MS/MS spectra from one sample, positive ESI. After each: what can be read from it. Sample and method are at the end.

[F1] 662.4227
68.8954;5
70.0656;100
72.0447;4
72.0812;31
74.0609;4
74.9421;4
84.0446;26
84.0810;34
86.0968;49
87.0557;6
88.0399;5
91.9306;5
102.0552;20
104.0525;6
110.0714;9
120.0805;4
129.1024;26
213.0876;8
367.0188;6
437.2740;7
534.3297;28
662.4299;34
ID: Ion formula probably C31H57N7NaO7+. (p = 0.68). RT 2.6 min.
Fragment ions: 662.4299 C31H57N7NaO7+ (precursor) | 213.0876 C9H13N2O4+ | 129.1024 C6H13N2O+ | 120.0805 C8H10N+ | 110.0714 C5H8N3+ | 102.0552 C4H8NO2+ | 88.0399 C3H6NO2+ | 87.0557 C3H7N2O+ | 86.0968 C5H12N+ | 84.0810 C5H10N+ | 84.0446 C4H6NO+ | 74.0609 C3H8NO+ | 72.0812 C4H10N+ | 72.0447 C3H6NO+ | 70.0656 C4H8N+

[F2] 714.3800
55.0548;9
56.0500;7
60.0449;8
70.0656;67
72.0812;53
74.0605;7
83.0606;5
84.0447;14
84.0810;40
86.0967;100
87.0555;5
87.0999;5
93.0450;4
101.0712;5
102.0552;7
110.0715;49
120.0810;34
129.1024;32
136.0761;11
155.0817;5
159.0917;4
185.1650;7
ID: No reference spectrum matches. Formula: undetermined. Fragments with one fitting formula: 136.0761 C8H10NO+, 129.1024 C6H13N2O+, 120.0810 C8H10N+, 110.0715 C5H8N3+, 102.0552 C4H8NO2+, 87.0555 C3H7N2O+, 86.0967 C5H12N+, 84.0810 C5H10N+, 84.0447 C4H6NO+, 74.0605 C3H8NO+, 72.0812 C4H10N+, 70.0656 C4H8N+, 60.0449 C2H6NO+, 56.0500 C3H6N+, 55.0548 C4H7+. Commonly read as 120.0810 (phenylalanine immonium), 110.0715 (histidine immonium), 86.0967 (leucine or isoleucine immonium), though other structures fit. RT 4.4 min.

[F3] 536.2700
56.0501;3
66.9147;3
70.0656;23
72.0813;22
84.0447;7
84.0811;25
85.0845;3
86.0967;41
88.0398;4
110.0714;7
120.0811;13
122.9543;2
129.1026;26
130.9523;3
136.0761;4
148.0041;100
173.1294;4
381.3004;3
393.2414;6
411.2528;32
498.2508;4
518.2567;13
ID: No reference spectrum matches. Formula: undetermined. Fragments with one fitting formula: 129.1026 C6H13N2O+, 120.0811 C8H10N+, 110.0714 C5H8N3+, 86.0967 C5H12N+, 84.0811 C5H10N+, 84.0447 C4H6NO+, 72.0813 C4H10N+, 70.0656 C4H8N+. Commonly read as 86.0967 (leucine or isoleucine immonium), 84.0811 (lysine or pipecolate immonium), 70.0656 (proline immonium), though other structures fit. RT 4.0 min.

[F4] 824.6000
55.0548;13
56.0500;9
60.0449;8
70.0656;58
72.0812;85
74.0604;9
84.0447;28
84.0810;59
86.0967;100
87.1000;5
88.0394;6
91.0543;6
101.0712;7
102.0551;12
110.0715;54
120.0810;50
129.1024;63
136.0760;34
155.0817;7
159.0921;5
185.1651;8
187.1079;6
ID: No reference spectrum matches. Formula: undetermined. Fragments with one fitting formula: 159.0921 C10H11N2+, 155.0817 C7H11N2O2+, 136.0760 C8H10NO+, 129.1024 C6H13N2O+, 120.0810 C8H10N+, 110.0715 C5H8N3+, 102.0551 C4H8NO2+, 101.0712 C4H9N2O+, 91.0543 C7H7+, 88.0394 C3H6NO2+, 86.0967 C5H12N+, 84.0810 C5H10N+, 84.0447 C4H6NO+, 74.0604 C3H8NO+, 72.0812 C4H10N+, 70.0656 C4H8N+, 60.0449 C2H6NO+, 56.0500 C3H6N+, 55.0548 C4H7+. Commonly read as 136.0760 (tyrosine immonium), 120.0810 (phenylalanine immonium), 110.0715 (histidine immonium), though other structures fit. RT 4.4 min.

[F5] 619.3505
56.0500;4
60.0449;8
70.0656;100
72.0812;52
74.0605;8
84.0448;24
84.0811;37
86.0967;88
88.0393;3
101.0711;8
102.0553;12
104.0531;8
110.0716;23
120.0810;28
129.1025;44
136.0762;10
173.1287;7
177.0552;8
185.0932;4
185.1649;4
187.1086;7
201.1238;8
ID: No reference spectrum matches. Formula: undetermined. Fragments with one fitting formula: 173.1287 C8H17N2O2+, 136.0762 C8H10NO+, 129.1025 C6H13N2O+, 120.0810 C8H10N+, 110.0716 C5H8N3+, 102.0553 C4H8NO2+, 101.0711 C4H9N2O+, 86.0967 C5H12N+, 84.0811 C5H10N+, 84.0448 C4H6NO+, 74.0605 C3H8NO+, 72.0812 C4H10N+, 70.0656 C4H8N+, 60.0449 C2H6NO+. Commonly read as 120.0810 (phenylalanine immonium), 110.0716 (histidine immonium), 86.0967 (leucine or isoleucine immonium), though other structures fit. RT 3.2 min.

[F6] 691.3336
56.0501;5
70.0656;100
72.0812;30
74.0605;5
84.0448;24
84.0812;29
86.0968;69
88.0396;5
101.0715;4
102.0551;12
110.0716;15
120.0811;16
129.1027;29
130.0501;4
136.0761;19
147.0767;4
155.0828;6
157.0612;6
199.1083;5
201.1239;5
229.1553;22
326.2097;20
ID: C32H47N6O11+; most likely C32H46N6O11 as [M+H]+. No structure assigned. A better scan would help confirm this. (p = 0.75). RT 2.9 min.
Fragment ions: 229.1553 C11H21N2O3+ | 201.1239 C9H17N2O3+ | 199.1083 C9H15N2O3+ | 157.0612 C6H9N2O3+ | 155.0828 C7H11N2O2+ | 147.0767 C5H11N2O3+ | 136.0761 C8H10NO+ | 130.0501 C5H8NO3+ | 129.1027 C6H13N2O+ | 120.0811 C8H10N+ | 110.0716 C5H8N3+ | 102.0551 C4H8NO2+ | 88.0396 C3H6NO2+ | 86.0968 C5H12N+ | 84.0812 C5H10N+ | 84.0448 C4H6NO+ | 74.0605 C3H8NO+ | 72.0812 C4H10N+ | 70.0656 C4H8N+ | 56.0501 C3H6N+

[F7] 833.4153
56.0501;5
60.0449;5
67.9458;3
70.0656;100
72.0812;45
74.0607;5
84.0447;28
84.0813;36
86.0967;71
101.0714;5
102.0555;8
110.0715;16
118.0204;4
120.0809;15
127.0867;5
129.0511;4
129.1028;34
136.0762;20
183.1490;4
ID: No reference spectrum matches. Formula: undetermined. Fragments with one fitting formula: 136.0762 C8H10NO+, 129.1028 C6H13N2O+, 127.0867 C6H11N2O+, 120.0809 C8H10N+, 110.0715 C5H8N3+, 102.0555 C4H8NO2+, 101.0714 C4H9N2O+, 86.0967 C5H12N+, 84.0813 C5H10N+, 84.0447 C4H6NO+, 74.0607 C3H8NO+, 72.0812 C4H10N+, 70.0656 C4H8N+, 56.0501 C3H6N+. Commonly read as 136.0762 (tyrosine immonium), 110.0715 (histidine immonium), 86.0967 (leucine or isoleucine immonium), though other structures fit. RT 3.4 min.

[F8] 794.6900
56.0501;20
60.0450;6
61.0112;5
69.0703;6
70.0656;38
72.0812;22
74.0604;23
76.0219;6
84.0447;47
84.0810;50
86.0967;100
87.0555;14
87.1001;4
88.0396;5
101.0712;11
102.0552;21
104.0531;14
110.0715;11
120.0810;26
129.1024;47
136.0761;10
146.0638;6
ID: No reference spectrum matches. Formula: undetermined. Fragments with one fitting formula: 136.0761 C8H10NO+, 129.1024 C6H13N2O+, 120.0810 C8H10N+, 110.0715 C5H8N3+, 102.0552 C4H8NO2+, 101.0712 C4H9N2O+, 88.0396 C3H6NO2+, 87.0555 C3H7N2O+, 86.0967 C5H12N+, 84.0810 C5H10N+, 84.0447 C4H6NO+, 74.0604 C3H8NO+, 72.0812 C4H10N+, 70.0656 C4H8N+, 69.0703 C5H9+, 60.0450 C2H6NO+, 56.0501 C3H6N+. Commonly read as 120.0810 (phenylalanine immonium), 86.0967 (leucine or isoleucine immonium), 84.0810 (lysine or pipecolate immonium), though other structures fit. RT 4.1 min.

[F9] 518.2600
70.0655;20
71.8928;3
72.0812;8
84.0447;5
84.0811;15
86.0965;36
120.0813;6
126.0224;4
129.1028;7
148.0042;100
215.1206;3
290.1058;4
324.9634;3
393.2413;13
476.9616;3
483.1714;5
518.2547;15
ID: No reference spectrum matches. Formula: undetermined. Fragments with one fitting formula: 129.1028 C6H13N2O+, 120.0813 C8H10N+, 86.0965 C5H12N+, 84.0811 C5H10N+, 84.0447 C4H6NO+, 72.0812 C4H10N+, 70.0655 C4H8N+. Commonly read as 86.0965 (leucine or isoleucine immonium), 84.0811 (lysine or pipecolate immonium), 70.0655 (proline immonium), though other structures fit. RT 4.0 min.

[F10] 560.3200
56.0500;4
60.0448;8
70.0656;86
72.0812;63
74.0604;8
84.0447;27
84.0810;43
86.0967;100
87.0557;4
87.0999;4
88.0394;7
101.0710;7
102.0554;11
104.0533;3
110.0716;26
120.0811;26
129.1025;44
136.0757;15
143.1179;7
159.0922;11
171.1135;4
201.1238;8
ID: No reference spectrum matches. Formula: undetermined. Fragments with one fitting formula: 159.0922 C10H11N2+, 129.1025 C6H13N2O+, 120.0811 C8H10N+, 110.0716 C5H8N3+, 102.0554 C4H8NO2+, 101.0710 C4H9N2O+, 88.0394 C3H6NO2+, 86.0967 C5H12N+, 84.0810 C5H10N+, 84.0447 C4H6NO+, 74.0604 C3H8NO+, 72.0812 C4H10N+, 70.0656 C4H8N+, 60.0448 C2H6NO+. Commonly read as 120.0811 (phenylalanine immonium), 110.0716 (histidine immonium), 86.0967 (leucine or isoleucine immonium), though other structures fit. RT 3.2 min.

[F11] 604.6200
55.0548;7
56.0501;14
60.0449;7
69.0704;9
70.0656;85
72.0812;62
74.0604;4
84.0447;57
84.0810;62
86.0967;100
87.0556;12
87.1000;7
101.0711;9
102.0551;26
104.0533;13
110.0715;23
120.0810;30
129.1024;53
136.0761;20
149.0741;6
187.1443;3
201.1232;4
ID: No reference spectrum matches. Formula: undetermined. Fragments with one fitting formula: 136.0761 C8H10NO+, 129.1024 C6H13N2O+, 120.0810 C8H10N+, 110.0715 C5H8N3+, 102.0551 C4H8NO2+, 101.0711 C4H9N2O+, 87.0556 C3H7N2O+, 86.0967 C5H12N+, 84.0810 C5H10N+, 84.0447 C4H6NO+, 72.0812 C4H10N+, 70.0656 C4H8N+, 69.0704 C5H9+, 60.0449 C2H6NO+, 56.0501 C3H6N+, 55.0548 C4H7+. Commonly read as 136.0761 (tyrosine immonium), 120.0810 (phenylalanine immonium), 110.0715 (histidine immonium), though other structures fit. RT 3.7 min.

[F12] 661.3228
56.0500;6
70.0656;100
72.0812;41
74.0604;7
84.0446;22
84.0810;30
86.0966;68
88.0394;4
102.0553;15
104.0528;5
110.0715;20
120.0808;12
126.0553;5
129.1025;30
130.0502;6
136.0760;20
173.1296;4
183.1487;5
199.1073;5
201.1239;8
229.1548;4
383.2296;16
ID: Ion formula probably C31H45N6O10+. This ion alone may not settle the call. (p = 0.58). RT 2.8 min.
Fragment ions: 201.1239 C9H17N2O3+ | 199.1073 C9H15N2O3+ | 173.1296 C8H17N2O2+ | 136.0760 C8H10NO+ | 130.0502 C5H8NO3+ | 129.1025 C6H13N2O+ | 126.0553 C6H8NO2+ | 120.0808 C8H10N+ | 110.0715 C5H8N3+ | 102.0553 C4H8NO2+ | 88.0394 C3H6NO2+ | 86.0966 C5H12N+ | 84.0810 C5H10N+ | 84.0446 C4H6NO+ | 74.0604 C3H8NO+ | 72.0812 C4H10N+ | 70.0656 C4H8N+ | 56.0500 C3H6N+

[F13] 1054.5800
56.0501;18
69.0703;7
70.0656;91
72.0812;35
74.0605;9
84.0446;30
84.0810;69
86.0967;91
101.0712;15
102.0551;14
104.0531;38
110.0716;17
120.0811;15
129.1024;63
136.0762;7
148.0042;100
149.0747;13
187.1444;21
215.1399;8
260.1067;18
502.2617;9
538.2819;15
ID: Composition C52H90N2NaO14S2+; not identified further. The selected precursor is its M+1 isotope peak. (p = 0.93). RT 3.7 min.

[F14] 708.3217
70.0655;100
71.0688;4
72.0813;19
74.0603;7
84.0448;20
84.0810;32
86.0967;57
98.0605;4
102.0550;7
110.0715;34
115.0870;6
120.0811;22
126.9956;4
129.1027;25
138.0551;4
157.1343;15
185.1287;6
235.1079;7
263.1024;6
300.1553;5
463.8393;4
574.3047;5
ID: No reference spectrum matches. Formula: undetermined. Fragments with one fitting formula: 157.1343 C8H17N2O+, 129.1027 C6H13N2O+, 120.0811 C8H10N+, 115.0870 C5H11N2O+, 110.0715 C5H8N3+, 102.0550 C4H8NO2+, 86.0967 C5H12N+, 84.0810 C5H10N+, 84.0448 C4H6NO+, 74.0603 C3H8NO+, 72.0813 C4H10N+, 70.0655 C4H8N+. Commonly read as 120.0811 (phenylalanine immonium), 110.0715 (histidine immonium), 86.0967 (leucine or isoleucine immonium), though other structures fit. RT 2.7 min.

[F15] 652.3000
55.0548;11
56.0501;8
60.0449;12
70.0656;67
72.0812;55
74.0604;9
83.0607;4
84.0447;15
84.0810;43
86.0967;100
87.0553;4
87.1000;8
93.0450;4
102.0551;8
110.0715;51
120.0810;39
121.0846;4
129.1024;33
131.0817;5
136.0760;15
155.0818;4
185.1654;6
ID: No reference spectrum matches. Formula: undetermined. Fragments with one fitting formula: 136.0760 C8H10NO+, 129.1024 C6H13N2O+, 120.0810 C8H10N+, 110.0715 C5H8N3+, 102.0551 C4H8NO2+, 86.0967 C5H12N+, 84.0810 C5H10N+, 84.0447 C4H6NO+, 74.0604 C3H8NO+, 72.0812 C4H10N+, 70.0656 C4H8N+, 60.0449 C2H6NO+, 56.0501 C3H6N+, 55.0548 C4H7+. Commonly read as 120.0810 (phenylalanine immonium), 110.0715 (histidine immonium), 86.0967 (leucine or isoleucine immonium), though other structures fit. RT 4.5 min.

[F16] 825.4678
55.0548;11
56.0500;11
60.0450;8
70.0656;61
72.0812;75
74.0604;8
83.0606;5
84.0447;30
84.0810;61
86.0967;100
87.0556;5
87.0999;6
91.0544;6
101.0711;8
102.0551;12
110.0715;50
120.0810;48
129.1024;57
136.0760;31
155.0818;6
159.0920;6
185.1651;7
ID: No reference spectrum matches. Formula: undetermined. Fragments with one fitting formula: 159.0920 C10H11N2+, 155.0818 C7H11N2O2+, 136.0760 C8H10NO+, 129.1024 C6H13N2O+, 120.0810 C8H10N+, 110.0715 C5H8N3+, 102.0551 C4H8NO2+, 101.0711 C4H9N2O+, 91.0544 C7H7+, 86.0967 C5H12N+, 84.0810 C5H10N+, 84.0447 C4H6NO+, 83.0606 C4H7N2+, 74.0604 C3H8NO+, 72.0812 C4H10N+, 70.0656 C4H8N+, 60.0450 C2H6NO+, 56.0500 C3H6N+, 55.0548 C4H7+. Commonly read as 136.0760 (tyrosine immonium), 120.0810 (phenylalanine immonium), 110.0715 (histidine immonium), though other structures fit. RT 4.5 min.

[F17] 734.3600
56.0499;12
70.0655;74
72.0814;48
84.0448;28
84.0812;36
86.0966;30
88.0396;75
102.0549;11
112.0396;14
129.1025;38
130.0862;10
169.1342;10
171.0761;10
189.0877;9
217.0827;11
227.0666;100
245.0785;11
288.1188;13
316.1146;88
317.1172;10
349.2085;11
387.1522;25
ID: Ion formula probably C30H52N7O14+. A better scan would help confirm this. (p = 0.72). RT 2.5 min.
Fragment ions: 349.2085 C14H29N4O6+ | 316.1146 C12H18N3O7+ | 288.1188 C11H18N3O6+ | 245.0785 C10H9N6O2+ | 227.0666 C9H11N2O5+ | 217.0827 C8H13N2O5+ | 189.0877 C7H13N2O4+ | 171.0761 C7H11N2O3+ | 169.1342 C9H17N2O+ | 130.0862 C6H12NO2+ | 129.1025 C6H13N2O+ | 112.0396 C5H6NO2+ | 102.0549 C4H8NO2+ | 88.0396 C3H6NO2+ | 86.0966 C5H12N+ | 84.0812 C5H10N+ | 84.0448 C4H6NO+ | 72.0814 C4H10N+ | 70.0655 C4H8N+ | 56.0499 C3H6N+

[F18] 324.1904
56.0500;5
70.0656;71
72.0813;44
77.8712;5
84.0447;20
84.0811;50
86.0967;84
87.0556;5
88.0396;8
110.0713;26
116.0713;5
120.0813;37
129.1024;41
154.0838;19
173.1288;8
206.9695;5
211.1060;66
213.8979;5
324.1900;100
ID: C14H27N3NaO4+; most likely C14H27N3O4 as [M+Na]+. No structure assigned. (p = 0.79). RT 2.6 min.
Fragment ions: 324.1900 C14H27N3NaO4+ (precursor) | 211.1060 C8H16N2NaO3+ | 173.1288 C8H17N2O2+ | 154.0838 C6H13NNaO2+ | 129.1024 C6H13N2O+ | 120.0813 C8H10N+ | 116.0713 C5H10NO2+ | 110.0713 C5H8N3+ | 88.0396 C3H6NO2+ | 87.0556 C3H7N2O+ | 86.0967 C5H12N+ | 84.0811 C5H10N+ | 84.0447 C4H6NO+ | 72.0813 C4H10N+ | 70.0656 C4H8N+ | 56.0500 C3H6N+

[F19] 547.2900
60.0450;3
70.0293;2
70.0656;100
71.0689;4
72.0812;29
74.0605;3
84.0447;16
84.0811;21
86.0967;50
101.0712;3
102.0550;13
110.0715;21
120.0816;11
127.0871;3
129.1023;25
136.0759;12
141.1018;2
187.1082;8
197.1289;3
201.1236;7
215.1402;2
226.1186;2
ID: Ion formula probably C26H39N6O7+. (p = 0.59). RT 2.7 min.
Possible structures for C26H38N6O7 [M+H]+ (probability): CC(NC(=O)C1CCCN1C(=O)C(NC(=O)C(CC(N)=O)NC(=O)C(N)Cc1ccccc1)C(C)C)C(=O)O (in silico) (0.12) | not listed (0.88)
Fragment ions: 201.1236 C9H17N2O3+ | 187.1082 C8H15N2O3+ | 136.0759 C8H10NO+ | 129.1023 C6H13N2O+ | 120.0816 C8H10N+ | 110.0715 C5H8N3+ | 102.0550 C4H8NO2+ | 86.0967 C5H12N+ | 84.0811 C5H10N+ | 84.0447 C4H6NO+ | 72.0812 C4H10N+ | 70.0656 C4H8N+

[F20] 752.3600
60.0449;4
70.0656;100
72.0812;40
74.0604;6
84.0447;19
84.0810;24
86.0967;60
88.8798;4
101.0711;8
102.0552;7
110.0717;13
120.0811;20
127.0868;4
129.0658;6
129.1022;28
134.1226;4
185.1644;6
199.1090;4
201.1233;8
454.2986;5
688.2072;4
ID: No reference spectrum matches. Formula: undetermined. Fragments with one fitting formula: 129.1022 C6H13N2O+, 129.0658 C5H9N2O2+, 120.0811 C8H10N+, 110.0717 C5H8N3+, 102.0552 C4H8NO2+, 101.0711 C4H9N2O+, 86.0967 C5H12N+, 84.0810 C5H10N+, 84.0447 C4H6NO+, 74.0604 C3H8NO+, 72.0812 C4H10N+, 70.0656 C4H8N+. Commonly read as 120.0811 (phenylalanine immonium), 86.0967 (leucine or isoleucine immonium), 84.0810 (lysine or pipecolate immonium), though other structures fit. RT 3.1 min.

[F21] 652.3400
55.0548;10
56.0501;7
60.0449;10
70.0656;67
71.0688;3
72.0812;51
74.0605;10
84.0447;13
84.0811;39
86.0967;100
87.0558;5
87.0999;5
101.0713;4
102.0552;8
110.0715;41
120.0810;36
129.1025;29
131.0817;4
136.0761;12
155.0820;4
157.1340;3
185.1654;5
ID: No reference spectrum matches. Formula: undetermined. Fragments with one fitting formula: 136.0761 C8H10NO+, 129.1025 C6H13N2O+, 120.0810 C8H10N+, 110.0715 C5H8N3+, 102.0552 C4H8NO2+, 86.0967 C5H12N+, 84.0811 C5H10N+, 84.0447 C4H6NO+, 74.0605 C3H8NO+, 72.0812 C4H10N+, 70.0656 C4H8N+, 60.0449 C2H6NO+, 56.0501 C3H6N+, 55.0548 C4H7+. Commonly read as 120.0810 (phenylalanine immonium), 110.0715 (histidine immonium), 86.0967 (leucine or isoleucine immonium), though other structures fit. RT 4.5 min.

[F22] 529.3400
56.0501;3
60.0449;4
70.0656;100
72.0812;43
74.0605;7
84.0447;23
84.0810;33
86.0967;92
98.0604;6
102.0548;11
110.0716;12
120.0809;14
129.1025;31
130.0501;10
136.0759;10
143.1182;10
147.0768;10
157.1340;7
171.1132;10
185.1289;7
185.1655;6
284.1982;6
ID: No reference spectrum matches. Formula: undetermined. Fragments with one fitting formula: 171.1132 C8H15N2O2+, 157.1340 C8H17N2O+, 147.0768 C5H11N2O3+, 143.1182 C7H15N2O+, 136.0759 C8H10NO+, 130.0501 C5H8NO3+, 129.1025 C6H13N2O+, 120.0809 C8H10N+, 110.0716 C5H8N3+, 102.0548 C4H8NO2+, 98.0604 C5H8NO+, 86.0967 C5H12N+, 84.0810 C5H10N+, 84.0447 C4H6NO+, 74.0605 C3H8NO+, 72.0812 C4H10N+, 70.0656 C4H8N+. Commonly read as 86.0967 (leucine or isoleucine immonium), 84.0810 (lysine or pipecolate immonium), 84.0447 (glutamate or glutamine fragment), though other structures fit. RT 2.7 min.

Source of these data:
Organism: Mus musculus
Acquired on: Q Exactive
Study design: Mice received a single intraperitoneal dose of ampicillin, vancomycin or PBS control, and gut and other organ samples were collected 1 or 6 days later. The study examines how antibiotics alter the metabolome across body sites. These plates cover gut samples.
Material: jejunum
Method: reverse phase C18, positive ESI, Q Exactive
Extract: methanol-water (1:1)
Project: ABX 3D Mouse Plates 1-16
Repository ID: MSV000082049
